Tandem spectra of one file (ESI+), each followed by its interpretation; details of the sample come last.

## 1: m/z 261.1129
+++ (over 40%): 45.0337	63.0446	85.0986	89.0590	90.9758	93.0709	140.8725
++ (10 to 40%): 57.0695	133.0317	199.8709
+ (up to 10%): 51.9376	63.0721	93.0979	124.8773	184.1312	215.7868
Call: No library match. No confident formula. Fragments with one fitting formula: 89.0590 C4H9O2+, 63.0446 C2H7O2+, 57.0695 C4H9+, 45.0337 C2H5O+. Commonly read as 89.0590 (polyethylene glycol unit), though other structures fit.

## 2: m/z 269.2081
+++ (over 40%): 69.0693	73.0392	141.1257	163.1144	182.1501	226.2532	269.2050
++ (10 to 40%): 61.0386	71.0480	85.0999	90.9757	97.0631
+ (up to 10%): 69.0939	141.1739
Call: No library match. No confident formula. Fragments with one fitting formula: 69.0693 C5H9+.

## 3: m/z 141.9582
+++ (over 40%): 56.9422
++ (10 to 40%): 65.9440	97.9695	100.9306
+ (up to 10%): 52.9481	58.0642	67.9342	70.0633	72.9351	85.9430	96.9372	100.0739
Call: Reads as inorganic or metal-containing ion.

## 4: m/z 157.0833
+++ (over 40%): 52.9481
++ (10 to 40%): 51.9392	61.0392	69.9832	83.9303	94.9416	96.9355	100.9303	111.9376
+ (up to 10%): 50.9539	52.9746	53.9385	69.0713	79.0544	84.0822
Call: Reads as inorganic or metal-containing ion.

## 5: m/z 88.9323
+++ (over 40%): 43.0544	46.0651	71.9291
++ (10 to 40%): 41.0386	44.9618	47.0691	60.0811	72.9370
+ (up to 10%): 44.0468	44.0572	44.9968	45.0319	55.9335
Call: Probably not a sample metabolite as such: iron adduct ion, FeHO2+.

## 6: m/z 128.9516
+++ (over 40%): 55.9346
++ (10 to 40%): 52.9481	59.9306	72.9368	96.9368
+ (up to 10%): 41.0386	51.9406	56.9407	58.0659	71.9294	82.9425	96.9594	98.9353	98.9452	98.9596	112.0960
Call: Reads as inorganic or metal-containing ion.

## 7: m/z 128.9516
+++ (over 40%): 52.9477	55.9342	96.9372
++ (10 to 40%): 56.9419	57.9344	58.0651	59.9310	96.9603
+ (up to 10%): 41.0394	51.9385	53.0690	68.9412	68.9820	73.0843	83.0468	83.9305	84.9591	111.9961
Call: Reads as inorganic or metal-containing ion.

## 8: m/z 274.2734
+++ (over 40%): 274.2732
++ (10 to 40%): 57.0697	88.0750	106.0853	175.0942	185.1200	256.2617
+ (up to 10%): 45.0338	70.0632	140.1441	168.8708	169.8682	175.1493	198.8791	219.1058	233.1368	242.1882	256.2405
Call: Main product ions: 106.0853 C4H12NO2+, 88.0750 C4H10NO+, 57.0697 C4H9+. Tentatively Lauryldiethanolamine, CCCCCCCCCCCCN(CCO)CCO or a related isomer (C16H35NO2, [M+H]+).
Candidates, with the chance of each: Lauryldiethanolamine, CCCCCCCCCCCCN(CCO)CCO as [M+H]+, p=0.33 | Palmitic acid, CCCCCCCCCCCCCCCC(=O)O as [M+NH4]+, p=0.05 | none of these, p=0.62

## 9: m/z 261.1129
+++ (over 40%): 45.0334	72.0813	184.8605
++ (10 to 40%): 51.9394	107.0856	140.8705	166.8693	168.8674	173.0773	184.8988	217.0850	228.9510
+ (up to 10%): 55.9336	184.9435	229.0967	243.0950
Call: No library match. No confident formula. Fragments with one fitting formula: 107.0856 C8H11+, 72.0813 C4H10N+, 45.0334 C2H5O+.

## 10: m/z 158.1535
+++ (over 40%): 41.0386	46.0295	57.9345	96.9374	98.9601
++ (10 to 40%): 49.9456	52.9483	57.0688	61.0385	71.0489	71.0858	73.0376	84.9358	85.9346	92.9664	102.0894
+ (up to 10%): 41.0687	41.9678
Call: Assigned ions: 71.0858 C5H11+, 46.0295 CH4NO+, 41.0386 C3H5+. C9H20NO+; most likely C9H19NO as [M+H]+. No structure assigned. Much of the strong signal is not assigned to this ion.

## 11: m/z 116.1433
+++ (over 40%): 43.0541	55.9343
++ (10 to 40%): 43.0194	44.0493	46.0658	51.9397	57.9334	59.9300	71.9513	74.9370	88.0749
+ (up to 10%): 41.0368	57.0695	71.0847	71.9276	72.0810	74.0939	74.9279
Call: C7H18N+; most likely C7H17N as [M+H]+. No structure assigned. Much of the strong signal is not assigned to this ion.

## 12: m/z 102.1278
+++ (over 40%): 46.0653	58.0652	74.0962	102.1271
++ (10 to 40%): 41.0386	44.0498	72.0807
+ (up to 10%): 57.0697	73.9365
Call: Main product ions: 74.0962 C4H12N+, 72.0807 C4H10N+, 58.0652 C3H8N+, 46.0653 C2H8N+. [M+H]+ of C6H15N, probably Triethylamine, CCN(CC)CC.
Candidates for C6H15N [M+H]+, with the chance of each: Triethylamine, CCN(CC)CC, p=0.80 | none of these, p=0.20

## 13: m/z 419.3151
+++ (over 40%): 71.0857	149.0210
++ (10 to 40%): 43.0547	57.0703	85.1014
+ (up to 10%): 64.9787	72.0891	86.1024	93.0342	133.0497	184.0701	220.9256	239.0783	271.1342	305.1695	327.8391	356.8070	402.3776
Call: Tentatively Diisononyl phthalate, CC(C)CCCCCCOC(=O)c1ccccc1C(=O)OCCCCCCC(C)C or a related isomer (C26H42O4, [M+H]+). Likely class: Benzene and substituted derivatives. A better scan would help confirm this.
Candidates for C26H42O4 [M+H]+, with the chance of each: Diisononyl phthalate, CC(C)CCCCCCOC(=O)c1ccccc1C(=O)OCCCCCCC(C)C, p=0.54 | Bis(3,5,5-trimethylhexyl) phthalate, CC(CCOC(=O)c1ccccc1C(=O)OCCC(C)CC(C)(C)C)CC(C)(C)C, p=0.05 | bis(2,4-dimethylheptyl) benzene-1,2-dicarboxylate, CCCC(C)CC(C)COC(=O)c1ccccc1C(=O)OCC(C)CC(C)CCC, p=0.03 | none of these, p=0.38

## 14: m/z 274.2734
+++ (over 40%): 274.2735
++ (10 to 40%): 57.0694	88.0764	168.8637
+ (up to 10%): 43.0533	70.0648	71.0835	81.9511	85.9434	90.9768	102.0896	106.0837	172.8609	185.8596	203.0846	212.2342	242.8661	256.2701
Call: Peaks explained: 88.0764 C4H10NO+, 57.0694 C4H9+, 43.0533 C3H7+. Composition C16H36NO2+; not identified further.

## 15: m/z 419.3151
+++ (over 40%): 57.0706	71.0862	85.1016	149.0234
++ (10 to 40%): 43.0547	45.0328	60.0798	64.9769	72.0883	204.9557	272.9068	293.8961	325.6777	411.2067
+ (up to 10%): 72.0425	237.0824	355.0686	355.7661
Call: Fragment formulas: 149.0234 C8H5O3+, 85.1016 C6H13+, 71.0862 C5H11+, 57.0706 C4H9+. Tentatively Diisononyl phthalate, CC(C)CCCCCCOC(=O)c1ccccc1C(=O)OCCCCCCC(C)C or a related isomer (C26H42O4, [M+H]+). Likely class: Benzene and substituted derivatives.
Candidates for C26H42O4 [M+H]+, with the chance of each: Diisononyl phthalate, CC(C)CCCCCCOC(=O)c1ccccc1C(=O)OCCCCCCC(C)C, p=0.66 | Bis(3,5,5-trimethylhexyl) phthalate, CC(CCOC(=O)c1ccccc1C(=O)OCCC(C)CC(C)(C)C)CC(C)(C)C, p=0.08 | none of these, p=0.26

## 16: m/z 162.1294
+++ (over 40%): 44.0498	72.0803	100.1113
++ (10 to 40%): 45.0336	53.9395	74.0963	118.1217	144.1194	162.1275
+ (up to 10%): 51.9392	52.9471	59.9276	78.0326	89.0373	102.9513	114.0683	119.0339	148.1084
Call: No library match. No confident formula. Neutral losses: H2O to 144.1194. Fragments with one fitting formula: 100.1113 C6H14N+, 74.0963 C4H12N+, 72.0803 C4H10N+, 44.0498 C2H6N+.

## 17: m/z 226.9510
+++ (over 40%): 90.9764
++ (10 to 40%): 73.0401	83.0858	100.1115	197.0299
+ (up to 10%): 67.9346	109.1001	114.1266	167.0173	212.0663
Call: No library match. No confident formula.

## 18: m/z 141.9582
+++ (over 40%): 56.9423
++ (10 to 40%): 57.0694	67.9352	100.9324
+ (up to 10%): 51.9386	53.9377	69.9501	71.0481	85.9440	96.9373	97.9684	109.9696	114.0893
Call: Reads as inorganic or metal-containing ion.

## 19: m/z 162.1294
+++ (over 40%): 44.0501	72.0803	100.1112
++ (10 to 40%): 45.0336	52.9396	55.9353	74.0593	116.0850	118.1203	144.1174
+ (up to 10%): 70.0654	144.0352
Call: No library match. No confident formula. Neutral losses: H2O to 144.1174. Fragments with one fitting formula: 100.1112 C6H14N+, 72.0803 C4H10N+, 44.0501 C2H6N+.

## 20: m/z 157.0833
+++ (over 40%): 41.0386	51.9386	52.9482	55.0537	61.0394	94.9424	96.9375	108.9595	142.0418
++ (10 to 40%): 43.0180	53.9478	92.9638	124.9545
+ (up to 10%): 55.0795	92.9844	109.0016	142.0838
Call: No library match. No confident formula.

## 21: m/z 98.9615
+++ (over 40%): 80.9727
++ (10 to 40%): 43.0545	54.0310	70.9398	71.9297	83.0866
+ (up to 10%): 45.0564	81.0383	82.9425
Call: Reads as inorganic or metal-containing ion.

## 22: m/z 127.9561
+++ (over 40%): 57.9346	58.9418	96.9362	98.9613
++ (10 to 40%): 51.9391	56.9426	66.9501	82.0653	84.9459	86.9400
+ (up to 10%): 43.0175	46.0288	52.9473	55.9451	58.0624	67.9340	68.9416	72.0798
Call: Reads as inorganic or metal-containing ion.

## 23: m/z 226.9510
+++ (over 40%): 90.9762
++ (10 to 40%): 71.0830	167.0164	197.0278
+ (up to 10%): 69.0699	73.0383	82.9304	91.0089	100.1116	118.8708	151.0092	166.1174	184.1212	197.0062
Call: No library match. No confident formula.

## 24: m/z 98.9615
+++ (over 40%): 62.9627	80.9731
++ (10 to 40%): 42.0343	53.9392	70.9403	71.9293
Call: Reads as inorganic or metal-containing ion.

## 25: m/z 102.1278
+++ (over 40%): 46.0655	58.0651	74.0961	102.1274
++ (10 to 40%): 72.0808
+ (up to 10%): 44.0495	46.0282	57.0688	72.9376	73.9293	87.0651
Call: Main product ions: 74.0961 C4H12N+, 72.0808 C4H10N+, 58.0651 C3H8N+, 46.0655 C2H8N+, 44.0495 C2H6N+. [M+H]+ of C6H15N, probably Triethylamine, CCN(CC)CC. Likely class: Organonitrogen compounds.
Candidates for C6H15N [M+H]+, with the chance of each: Triethylamine, CCN(CC)CC, p=0.80 | none of these, p=0.20

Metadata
Organism: Homo sapiens
MS platform: 6545 Q-TOF LC/MS
Study: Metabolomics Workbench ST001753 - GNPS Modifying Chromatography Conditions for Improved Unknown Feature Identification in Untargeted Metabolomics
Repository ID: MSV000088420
